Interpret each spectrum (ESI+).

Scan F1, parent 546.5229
55.054/28 <C4H7+>,56.056/39,57.070/28 <C4H9+>,58.072/10,60.044/16 <C2H6NO+>,67.055/100 <C5H7+>,69.033/40 <C4H5O+>,69.071/43 <C5H9+>,71.086/25 <C5H11+>,73.027/33,79.054/51 <C6H7+>,80.047/18,81.055/29,81.070/14 <C6H9+>,82.065/84 <C5H8N+>,83.088/14,91.055/54 <C7H7+>,93.068/34,94.065/71 <C6H8N+>,94.077/21,95.084/53,107.087/31,108.077/27,123.117/19 <C9H15+>,134.093/13,135.116/21 <C10H15+>,147.115/31,172.121/22,201.131/12,250.252/11 <C17H32N+>,251.248/14,491.915/13
ID: Likely formula C36H69NO3 ([M+H-H2O]+, ion C36H68NO2+). A better scan would help confirm this. It comes off at 720 s.

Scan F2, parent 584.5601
60.044/15 <C2H6NO+>,61.048/9,71.051/4,81.071/7,93.068/9,135.116/8,149.127/2,236.237/11 <C16H30N+>,254.247/3,264.270/8 <C18H34N+>,267.265/6,268.268/7,284.291/7,290.272/8,300.290/11 <C18H38NO2+>,300.772/3,312.327/3,314.303/5,326.299/4,340.317/6,548.538/8 <C36H70NO2+ (2 H2O lost)>,549.553/3,566.550/100 <C36H72NO3+ (H2O lost)>,567.555/51,584.558/44 <precursor>
ID: Likely formula C36H73NO4 ([M+H]+, ion C36H74NO4+). It comes off at 720 s.

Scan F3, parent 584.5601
55.053/5,56.049/16 <C3H6N+>,57.070/31 <C4H9+>,58.030/8,60.044/100 <C2H6NO+>,61.041/6,67.052/7,69.070/13 <C5H9+>,71.086/11 <C5H11+>,78.009/4,80.049/4,81.071/9,85.100/5 <C6H13+>,94.076/3,95.087/7,109.099/4,197.134/4,236.233/3,254.251/9,256.263/11 <C16H34NO+>,264.270/20,266.260/5,272.259/3,278.282/3,282.278/13 <C18H36NO+>,283.279/5,284.295/7 <C18H38NO+>,287.279/3,290.267/6,300.288/14 <C18H38NO2+>,301.291/4,309.152/7,312.335/3,313.202/4,318.300/11 <C18H40NO3+>,347.202/4
ID: Likely formula C36H73NO4 ([M+H]+, ion C36H74NO4+). It comes off at 721 s.

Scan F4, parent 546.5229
106.074/3,133.100/8,153.089/9,250.251/8 <C17H32N+>,256.263/3,262.251/100 <C18H32N+>,263.257/17,264.263/6,276.265/4,280.263/13 <C18H34NO+>,284.293/4,406.404/4,516.523/3,528.511/4 <C36H66NO+ (H2O lost)>,546.526/27 <precursor>
ID: A weak lead: Cer 36:2;O2, C36H69NO3, [M+H-H2O]+. It comes off at 721 s.

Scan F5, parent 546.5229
56.048/3,67.055/15 <C5H7+>,70.064/6 <C4H8N+>,79.053/14,81.070/9 <C6H9+>,94.064/8,95.074/7,96.079/13,97.102/20 <C7H13+>,108.080/3,109.100/23,111.079/14,122.103/9,133.100/27 <C10H13+>,135.077/15,147.117/5 <C11H15+>,197.204/9,233.224/22,250.252/6 <C17H32N+>,262.251/100 <C18H32N+>,263.255/16,281.261/5,282.274/7,289.292/3,298.342/9,305.091/7,444.307/4,508.249/3,528.409/9
ID: Ion formula probably C36H68NO2+. It comes off at 721 s.

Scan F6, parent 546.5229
55.054/65 <C4H7+>,56.049/26 <C3H6N+>,57.070/100 <C4H9+>,69.069/46 <C5H9+>,70.075/15,71.086/27 <C5H11+>,79.053/13 <C6H7+>,81.057/10,82.064/32,83.085/17 <C6H11+>,86.061/5 <C4H8NO+>,89.058/13,91.054/3,93.068/9,94.066/47 <C6H8N+>,95.067/28,95.086/18 <C7H11+>,96.080/13 <C6H10N+>,97.100/27,105.068/13,106.072/9,108.079/46,119.085/4 <C9H11+>,121.099/8,122.105/10,135.026/8,135.116/18,146.099/17,150.129/2,170.191/7 <C11H24N+>,210.185/11 <C13H24NO+>,221.209/7,262.249/29,263.257/10,335.259/12,461.307/10
ID: A weak lead: Cer 36:2;O2, C36H69NO3, [M+H-H2O]+. A better scan would help confirm this. It comes off at 721 s.

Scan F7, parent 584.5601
60.044/24 <C2H6NO+>,61.041/5,74.061/5 <C3H8NO+>,85.101/8 <C6H13+>,191.141/9,247.250/4,264.268/14 <C18H34N+>,265.246/5,267.267/3,268.261/6,272.256/11,282.280/22 <C18H36NO+>,283.239/5,283.274/2,284.287/5,286.280/4,290.271/10,300.289/14 <C18H38NO2+>,304.284/9 <C17H38NO3+>,312.321/10,318.299/10 <C18H40NO3+>,370.328/10,518.527/3,529.308/5,530.532/4,548.539/30 <C36H70NO2+ (2 H2O lost)>,549.545/8,566.548/100 <C36H72NO3+ (H2O lost)>,566.758/4,567.424/5,567.502/2,567.553/48,568.099/3,568.556/15,584.561/73 <precursor>
ID: Likely formula C36H73NO4 ([M+H]+, ion C36H74NO4+). Class: Sphingolipids. It comes off at 722 s.

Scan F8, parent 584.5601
55.054/5 <C4H7+>,56.050/12 <C3H6N+>,57.071/27 <C4H9+>,59.048/6,60.044/100 <C2H6NO+>,61.047/7,67.053/5,71.085/34 <C5H11+>,81.069/5 <C6H9+>,83.086/5 <C6H11+>,85.101/10 <C6H13+>,86.060/8 <C4H8NO+>,93.070/4,95.085/20 <C7H11+>,97.100/4,236.237/11 <C16H30N+>,237.241/4,238.223/6,239.253/7,250.251/12,253.267/3,254.251/5,255.247/7,264.265/15,265.268/3,266.251/8,270.275/5,272.257/8,282.280/16 <C18H36NO+>,283.281/4,290.267/4,299.315/4,300.290/12 <C18H38NO2+>,301.291/7,312.323/4,566.546/3
ID: Likely formula C36H73NO4 ([M+H]+, ion C36H74NO4+). Class: Sphingolipids. It comes off at 722 s.

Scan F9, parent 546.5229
56.051/7,87.046/8,94.066/8 <C6H8N+>,153.090/4 <C9H13O2+>,241.085/3,245.230/6,262.252/100 <C18H32N+>,262.764/3,263.255/35,264.262/6,280.194/4,280.260/14,280.718/4,290.284/6 <C20H36N+>,313.210/5,313.303/17,496.449/3,496.503/7,517.513/8,518.514/10,528.518/4,529.521/12 <C36H67NO+•>,546.521/35 <precursor>
ID: Ion formula C36H68NO2+; adduct and structure open. A better scan would help confirm this. It comes off at 722 s.

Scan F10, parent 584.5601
56.049/3,57.070/9 <C4H9+>,60.045/3,236.237/5 <C16H30N+>,250.254/5 <C17H32N+>,254.244/5,264.270/4 <C18H34N+>,265.270/7,268.257/5,270.274/4,282.281/7,283.282/2,284.294/9 <C18H38NO+>,291.272/3,300.289/4 <C18H38NO2+>,304.281/5,313.324/4,318.299/6 <C18H40NO3+>,548.540/8 <C36H70NO2+ (2 H2O lost)>,549.543/4,550.539/3,566.549/100 <C36H72NO3+ (H2O lost)>,566.627/2,566.923/2,567.441/2,567.552/56,568.398/3,568.553/16,584.561/57 <precursor>
ID: Likely formula C36H73NO4 ([M+H]+, ion C36H74NO4+). Class: Sphingolipids. It comes off at 723 s.

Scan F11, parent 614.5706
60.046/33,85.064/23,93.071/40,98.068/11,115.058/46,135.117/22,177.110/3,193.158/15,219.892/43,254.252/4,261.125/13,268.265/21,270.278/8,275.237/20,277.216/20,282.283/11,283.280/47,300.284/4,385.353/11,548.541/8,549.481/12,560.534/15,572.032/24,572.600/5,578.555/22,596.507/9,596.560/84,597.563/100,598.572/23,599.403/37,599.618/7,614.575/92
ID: Ion formula probably C37H76NO5+. It comes off at 723 s.

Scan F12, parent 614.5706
55.053/48 <C4H7+>,57.068/7,58.066/22,60.045/100,69.070/7 <C5H9+>,70.064/8,74.032/24,77.038/16 <C6H5+>,79.053/14,82.066/12,83.086/13 <C6H11+>,86.023/8,86.061/13,86.103/14,87.063/14,93.068/13,95.087/33,96.124/2,105.068/17,111.119/8,121.100/23,177.070/10,226.245/2,250.250/10,254.242/6,269.261/8,317.295/11
ID: Ion formula probably C37H76NO5+. It comes off at 724 s.

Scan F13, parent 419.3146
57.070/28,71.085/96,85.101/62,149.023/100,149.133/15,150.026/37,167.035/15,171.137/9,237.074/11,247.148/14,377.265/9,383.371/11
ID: Small ions: 85.101 C6H13+, 71.085 C5H11+, 57.070 C4H9+. It comes off at 725 s.

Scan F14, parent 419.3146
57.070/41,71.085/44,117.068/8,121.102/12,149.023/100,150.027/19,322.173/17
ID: Tentative formulas, best first: C26H43O4+ (70% of fragment height). The first would be C26H42O4 as [M+H]+. If C26H43O4+: main product ions: 149.023 C8H5O3+, 121.102 C9H13+, 71.085 C5H11+, 57.070 C4H9+. It comes off at 725 s.

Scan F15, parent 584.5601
57.070/2,60.044/45 <C2H6NO+>,62.048/5,82.066/6 <C5H8N+>,109.099/7,123.114/5,163.097/5 <C7H15O4+>,236.237/7 <C16H30N+>,237.241/2,250.252/5 <C17H32N+>,251.233/3,254.248/8 <C16H32NO+>,255.251/7,261.167/3,272.254/10,282.275/10,283.282/3,290.266/4,298.311/5 <C19H40NO+>,300.290/11 <C18H38NO2+>,305.283/3,312.321/4,313.326/5,318.301/3,319.297/3,384.342/5,530.531/3,548.535/13,549.539/4,566.551/100 <C36H72NO3+ (H2O lost)>,567.552/54,568.556/12,584.561/52 <precursor>
ID: Likely formula C36H73NO4 ([M+H]+, ion C36H74NO4+). It comes off at 725 s.

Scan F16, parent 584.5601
55.018/5 <C3H3O+>,55.054/12 <C4H7+>,56.049/21 <C3H6N+>,57.070/32 <C4H9+>,58.065/5 <C3H8N+>,59.049/5 <C3H7O+>,60.044/100 <C2H6NO+>,67.054/13 <C5H7+>,68.049/2,69.032/4,70.064/4,71.085/13 <C5H11+>,72.089/3,74.060/12 <C3H8NO+>,77.039/4 <C6H5+>,79.054/3,81.070/8 <C6H9+>,82.066/3,83.085/14 <C6H11+>,86.059/7,87.080/3,93.069/7,95.086/6 <C7H11+>,97.100/11,102.070/4,149.133/4,226.254/5,236.237/7 <C16H30N+>,237.238/3,242.250/4,250.251/4,254.246/6,264.268/7 <C18H34N+>,272.258/3,282.276/3,284.292/4
ID: Likely formula C36H73NO4 ([M+H]+, ion C36H74NO4+). Class: Sphingolipids. It comes off at 725 s.

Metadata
Organism: Tunicata
Acquired on: 6545 Q-TOF LC/MS
Preparation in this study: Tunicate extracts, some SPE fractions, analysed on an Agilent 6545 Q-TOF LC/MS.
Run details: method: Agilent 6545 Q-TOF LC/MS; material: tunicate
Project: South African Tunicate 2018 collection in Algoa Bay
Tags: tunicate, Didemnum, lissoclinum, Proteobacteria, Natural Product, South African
